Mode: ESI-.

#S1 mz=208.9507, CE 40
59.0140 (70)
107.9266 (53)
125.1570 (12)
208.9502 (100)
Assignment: Reads as inorganic or metal-containing ion. This scan alone may not settle the call. RT 109 s.

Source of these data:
Species: Mus musculus
Mass spectrometer: Thermo Q Exactive HF hybrid Orbitrap
Study design: Metabolomics of the anterior cingulate cortex of two autism mouse models (Shank3b knockout and FMR1 knockout) compared with their wild-type controls. The design has four mice per genotype plus pooled QC runs.
This injection: genotype: wild type; material: anterior cingulate cortex; strain: C57 (wild-type control for Shank3b); sample source: Anterior Cingulate Cortex; treatment: WT
Dataset: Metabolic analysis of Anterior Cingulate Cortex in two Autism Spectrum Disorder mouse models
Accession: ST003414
